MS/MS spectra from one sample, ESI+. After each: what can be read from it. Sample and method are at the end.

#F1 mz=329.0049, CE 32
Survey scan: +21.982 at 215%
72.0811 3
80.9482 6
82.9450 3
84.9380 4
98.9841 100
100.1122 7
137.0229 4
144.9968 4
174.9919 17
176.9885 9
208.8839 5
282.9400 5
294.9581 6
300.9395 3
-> Reads as inorganic or metal-containing ion. A better scan would help confirm this. Estimated probability 0.78. Elutes at 1007 s.

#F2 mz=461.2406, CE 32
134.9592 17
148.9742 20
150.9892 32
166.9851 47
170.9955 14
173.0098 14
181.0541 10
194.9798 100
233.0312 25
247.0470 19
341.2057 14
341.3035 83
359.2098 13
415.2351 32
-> Mass differences fit CH2O2 to 415.2351. Elutes at 1004 s.

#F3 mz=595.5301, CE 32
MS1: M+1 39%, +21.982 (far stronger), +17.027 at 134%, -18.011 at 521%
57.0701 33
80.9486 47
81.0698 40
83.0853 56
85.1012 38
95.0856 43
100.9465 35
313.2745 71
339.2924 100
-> Ion formula probably C37H71O5+. Class: Glycerolipids. Estimated probability 0.82. Elutes at 1006 s.
Peak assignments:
m/z 57.0701 C4H9+
m/z 81.0698 C6H9+
m/z 83.0853 C6H11+
m/z 85.1012 C6H13+
m/z 95.0856 C7H11+
m/z 313.2745 C19H37O3+

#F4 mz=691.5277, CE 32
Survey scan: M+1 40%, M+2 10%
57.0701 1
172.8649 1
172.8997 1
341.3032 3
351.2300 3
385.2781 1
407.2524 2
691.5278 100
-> Ion formula probably C43H72NaO5+. A better scan would help confirm this. Elutes at 1008 s.

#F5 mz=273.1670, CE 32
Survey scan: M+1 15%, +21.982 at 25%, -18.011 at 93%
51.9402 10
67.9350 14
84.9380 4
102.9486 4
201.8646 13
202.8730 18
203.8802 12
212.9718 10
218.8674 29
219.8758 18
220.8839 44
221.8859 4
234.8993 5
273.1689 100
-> Reads as inorganic or metal-containing ion. Estimated probability 0.80. Elutes at 1007 s.

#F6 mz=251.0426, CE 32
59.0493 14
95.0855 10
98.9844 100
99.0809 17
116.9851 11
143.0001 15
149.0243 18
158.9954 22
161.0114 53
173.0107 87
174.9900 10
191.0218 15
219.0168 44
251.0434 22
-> Reads as metal adduct ion. Estimated probability 0.53. The spectrum may be mixed. Elutes at 1008 s.

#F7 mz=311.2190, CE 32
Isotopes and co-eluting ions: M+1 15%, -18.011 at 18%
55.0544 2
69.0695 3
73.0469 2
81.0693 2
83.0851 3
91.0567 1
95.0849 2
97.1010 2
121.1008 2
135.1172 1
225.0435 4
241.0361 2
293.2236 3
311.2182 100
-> Reads as siloxane background ion. A better scan would help confirm this. Estimated probability 0.93. Elutes at 1004 s.

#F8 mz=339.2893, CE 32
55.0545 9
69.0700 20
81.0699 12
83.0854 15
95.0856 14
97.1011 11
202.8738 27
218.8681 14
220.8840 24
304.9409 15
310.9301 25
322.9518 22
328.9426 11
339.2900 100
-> Ion formula probably C21H39O3+. Possibly formed in the source. The spectrum may be mixed. Elutes at 1004 s.

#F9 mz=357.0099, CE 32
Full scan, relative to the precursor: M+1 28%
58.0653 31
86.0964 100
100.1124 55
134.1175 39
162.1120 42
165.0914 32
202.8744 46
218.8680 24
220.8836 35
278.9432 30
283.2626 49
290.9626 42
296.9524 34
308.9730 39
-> Reads as inorganic or metal-containing ion. Estimated probability 0.80. Elutes at 1006 s.

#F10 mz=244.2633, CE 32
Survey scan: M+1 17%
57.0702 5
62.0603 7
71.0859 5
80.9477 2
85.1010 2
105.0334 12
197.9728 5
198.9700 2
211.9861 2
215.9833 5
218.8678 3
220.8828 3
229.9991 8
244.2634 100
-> C15H34NO+; most likely C15H33NO as [M+H]+. No structure assigned. Elutes at 1004 s.

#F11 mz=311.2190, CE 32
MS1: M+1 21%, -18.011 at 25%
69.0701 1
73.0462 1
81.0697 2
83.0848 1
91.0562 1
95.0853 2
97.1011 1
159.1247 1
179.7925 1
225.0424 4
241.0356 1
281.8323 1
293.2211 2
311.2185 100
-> Reads as siloxane background ion. Estimated probability 0.95. Elutes at 1009 s.

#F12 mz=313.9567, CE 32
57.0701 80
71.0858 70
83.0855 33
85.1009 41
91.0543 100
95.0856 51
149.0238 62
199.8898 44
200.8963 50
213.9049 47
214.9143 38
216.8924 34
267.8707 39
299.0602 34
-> Fragments with one fitting formula: 95.0856 C7H11+, 91.0543 C7H7+, 85.1009 C6H13+, 83.0855 C6H11+, 71.0858 C5H11+, 57.0701 C4H9+. The spectrum may be mixed. Elutes at 1008 s.

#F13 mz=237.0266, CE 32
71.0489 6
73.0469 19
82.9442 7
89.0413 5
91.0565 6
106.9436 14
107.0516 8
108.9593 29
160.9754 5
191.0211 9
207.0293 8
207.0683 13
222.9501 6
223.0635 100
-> Reads as siloxane background ion. Estimated probability 0.95. The spectrum may be mixed. Elutes at 1006 s.

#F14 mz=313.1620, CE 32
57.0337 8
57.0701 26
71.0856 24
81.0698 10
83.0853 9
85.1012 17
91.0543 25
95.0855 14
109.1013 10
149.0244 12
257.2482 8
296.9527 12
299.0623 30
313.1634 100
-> Fragments with one fitting formula: 109.1013 C8H13+, 95.0855 C7H11+, 91.0543 C7H7+, 85.1012 C6H13+, 83.0853 C6H11+, 81.0698 C6H9+, 71.0856 C5H11+, 57.0701 C4H9+, 57.0337 C3H5O+. The spectrum may be mixed. Elutes at 1004 s.

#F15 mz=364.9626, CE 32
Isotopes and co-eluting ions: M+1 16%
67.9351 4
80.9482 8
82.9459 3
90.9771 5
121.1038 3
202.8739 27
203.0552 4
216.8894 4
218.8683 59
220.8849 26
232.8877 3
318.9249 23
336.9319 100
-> Reads as inorganic or metal-containing ion. Estimated probability 0.80. Elutes at 1007 s.

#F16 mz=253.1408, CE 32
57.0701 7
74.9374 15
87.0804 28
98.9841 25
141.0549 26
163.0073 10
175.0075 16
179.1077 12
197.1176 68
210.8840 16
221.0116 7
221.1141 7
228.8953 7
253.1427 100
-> Ion formula probably C12H22NaO4+. Estimated probability 0.64. The spectrum may be mixed. Elutes at 1007 s.
Peak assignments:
m/z 57.0701 C4H9+
m/z 87.0804 C5H11O+
m/z 141.0549 C7H9O3+
m/z 179.1077 C11H15O2+ (loss of CH7NaO2)
m/z 197.1176 C11H17O3+ (loss of CH5NaO)
m/z 221.1141 C11H18NaO3+ (loss of CH4O)
m/z 253.1427 C12H22NaO4+ (precursor)
Possible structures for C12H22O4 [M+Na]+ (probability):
Dodecanedioic acid, O=C(O)CCCCCCCCCCC(=O)O, p=40%
other, p=60%

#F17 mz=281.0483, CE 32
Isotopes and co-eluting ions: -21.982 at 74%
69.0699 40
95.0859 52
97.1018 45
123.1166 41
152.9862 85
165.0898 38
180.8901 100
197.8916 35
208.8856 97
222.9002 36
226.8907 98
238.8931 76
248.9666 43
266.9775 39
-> Reads as inorganic or metal-containing ion. Estimated probability 0.80. Elutes at 1007 s.

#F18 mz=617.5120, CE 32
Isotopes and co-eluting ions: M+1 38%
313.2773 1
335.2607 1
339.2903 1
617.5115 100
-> Ion formula C37H70NaO5+; adduct and structure open. A better scan would help confirm this. Elutes at 1008 s.

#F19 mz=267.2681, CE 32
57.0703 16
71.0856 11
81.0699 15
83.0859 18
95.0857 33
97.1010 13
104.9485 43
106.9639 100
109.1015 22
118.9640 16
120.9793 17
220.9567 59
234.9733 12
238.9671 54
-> Ion formula probably C18H35O+. Much of the strong signal is not assigned to this ion. The spectrum may be mixed. Elutes at 1005 s.

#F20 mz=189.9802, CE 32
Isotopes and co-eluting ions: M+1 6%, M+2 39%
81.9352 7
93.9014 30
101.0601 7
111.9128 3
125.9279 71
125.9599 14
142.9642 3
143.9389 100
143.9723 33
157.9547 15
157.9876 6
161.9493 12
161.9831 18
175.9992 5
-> Reads as inorganic or metal-containing ion. Estimated probability 0.80. Elutes at 1006 s.

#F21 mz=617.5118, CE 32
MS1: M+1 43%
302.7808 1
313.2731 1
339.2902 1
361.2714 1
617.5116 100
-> Ion formula probably C37H70NaO5+. Elutes at 1005 s.
Peak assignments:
m/z 313.2731 C19H37O3+
m/z 339.2902 C21H39O3+
m/z 361.2714 C21H38NaO3+
m/z 617.5116 C37H70NaO5+ (precursor)

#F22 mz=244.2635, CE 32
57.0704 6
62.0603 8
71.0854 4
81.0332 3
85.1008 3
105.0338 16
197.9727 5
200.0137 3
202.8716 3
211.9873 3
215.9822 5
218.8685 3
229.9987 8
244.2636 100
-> C15H34NO+; most likely C15H33NO as [M+H]+. No structure assigned. The spectrum may be mixed. Elutes at 1008 s.

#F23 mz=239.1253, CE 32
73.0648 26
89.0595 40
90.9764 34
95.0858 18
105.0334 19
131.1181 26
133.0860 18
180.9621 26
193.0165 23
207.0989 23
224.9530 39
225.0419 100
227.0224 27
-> Reads as metal adduct ion. A better scan would help confirm this. Estimated probability 0.90. The spectrum may be mixed. Elutes at 1006 s.

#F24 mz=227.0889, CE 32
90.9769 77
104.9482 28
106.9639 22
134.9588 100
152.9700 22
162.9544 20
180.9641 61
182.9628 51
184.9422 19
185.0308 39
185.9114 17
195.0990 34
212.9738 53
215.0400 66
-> Reads as inorganic or metal-containing ion. Estimated probability 0.80. The spectrum may be mixed. Elutes at 1008 s.

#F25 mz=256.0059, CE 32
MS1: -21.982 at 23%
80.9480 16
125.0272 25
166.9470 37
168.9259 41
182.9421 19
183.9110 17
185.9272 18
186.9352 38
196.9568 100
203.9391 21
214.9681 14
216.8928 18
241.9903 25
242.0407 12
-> Reads as inorganic or metal-containing ion. Estimated probability 0.80. Elutes at 1006 s.

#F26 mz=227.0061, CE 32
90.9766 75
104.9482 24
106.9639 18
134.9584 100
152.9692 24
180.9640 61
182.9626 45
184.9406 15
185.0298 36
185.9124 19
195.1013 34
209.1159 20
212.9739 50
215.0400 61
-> Reads as inorganic or metal-containing ion. Estimated probability 0.80. The spectrum may be mixed. Elutes at 1005 s.

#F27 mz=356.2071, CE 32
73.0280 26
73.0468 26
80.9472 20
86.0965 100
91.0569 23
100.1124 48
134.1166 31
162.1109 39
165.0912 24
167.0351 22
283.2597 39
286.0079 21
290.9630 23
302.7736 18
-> Fragments with one fitting formula: 165.0912 C10H13O2+, 100.1124 C6H14N+, 86.0965 C5H12N+, 73.0280 C3H5O2+. The spectrum may be mixed. Elutes at 1005 s.

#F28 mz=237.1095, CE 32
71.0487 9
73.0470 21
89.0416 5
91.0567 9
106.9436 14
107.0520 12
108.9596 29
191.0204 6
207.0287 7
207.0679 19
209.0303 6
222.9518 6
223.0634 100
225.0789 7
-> Reads as siloxane background ion. Estimated probability 0.95. The spectrum may be mixed. Elutes at 1006 s.

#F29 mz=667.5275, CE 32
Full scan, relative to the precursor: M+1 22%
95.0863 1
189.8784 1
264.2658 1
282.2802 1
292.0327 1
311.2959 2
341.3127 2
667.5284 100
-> Ion formula probably C41H72NaO5+. This ion alone may not settle the call. Elutes at 1009 s.

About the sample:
MS platform: Thermo Q Exactive HF-X Orbitrap
Study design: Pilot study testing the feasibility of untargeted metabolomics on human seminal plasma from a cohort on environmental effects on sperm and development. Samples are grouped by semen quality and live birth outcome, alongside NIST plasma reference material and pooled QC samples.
Run type: pooled QC
This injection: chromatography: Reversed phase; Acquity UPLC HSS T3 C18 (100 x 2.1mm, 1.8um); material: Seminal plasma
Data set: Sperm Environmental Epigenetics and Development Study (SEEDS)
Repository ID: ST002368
